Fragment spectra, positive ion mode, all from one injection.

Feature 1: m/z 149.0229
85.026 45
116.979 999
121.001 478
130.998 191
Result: Best ion formula, uncertain: C8H5O3+. This scan alone may not settle the call. Much of the strong signal is not assigned to this ion. Retention time: 1.5 min.

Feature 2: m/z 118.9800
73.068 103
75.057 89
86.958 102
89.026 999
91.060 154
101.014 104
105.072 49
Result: Likely inorganic or metal-containing ion. This scan alone may not settle the call. Estimated probability 0.78. Retention time: 0.6 min.

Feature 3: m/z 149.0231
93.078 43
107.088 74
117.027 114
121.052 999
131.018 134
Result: Best ion formula, uncertain: C8H5O3+. This scan alone may not settle the call. Much of the strong signal is not assigned to this ion. Retention time: 0.9 min.

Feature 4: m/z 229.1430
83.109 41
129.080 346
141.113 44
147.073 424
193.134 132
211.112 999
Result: Best ion formula, uncertain: C12H21O4+. This scan alone may not settle the call. Much of the strong signal is not assigned to this ion. Retention time: 1.2 min.

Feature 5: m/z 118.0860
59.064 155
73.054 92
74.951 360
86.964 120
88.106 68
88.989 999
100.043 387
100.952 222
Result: Best ion formula, uncertain: C5H12NO2+. Much of the strong signal is not assigned to this ion. Retention time: 1.4 min.

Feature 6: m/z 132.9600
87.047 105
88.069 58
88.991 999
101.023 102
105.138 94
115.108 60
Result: Likely inorganic or metal-containing ion. This scan alone may not settle the call. Estimated probability 0.78. Retention time: 0.7 min.

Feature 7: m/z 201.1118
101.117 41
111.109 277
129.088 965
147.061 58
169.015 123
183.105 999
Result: Best ion formula, uncertain: C10H17O4+. This scan alone may not settle the call. Much of the strong signal is not assigned to this ion. Retention time: 0.8 min.

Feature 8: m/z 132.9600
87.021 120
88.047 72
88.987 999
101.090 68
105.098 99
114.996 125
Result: Likely inorganic or metal-containing ion. This scan alone may not settle the call. Estimated probability 0.78. Retention time: 1.4 min.

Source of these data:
Mass spectrometer: LTQ Orbitrap Velos (Thermo Scientific)
Study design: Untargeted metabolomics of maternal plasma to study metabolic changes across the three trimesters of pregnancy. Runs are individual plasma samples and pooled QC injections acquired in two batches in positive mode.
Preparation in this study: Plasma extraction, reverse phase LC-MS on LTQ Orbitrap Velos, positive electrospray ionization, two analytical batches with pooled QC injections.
Run type: pooled QC
Title: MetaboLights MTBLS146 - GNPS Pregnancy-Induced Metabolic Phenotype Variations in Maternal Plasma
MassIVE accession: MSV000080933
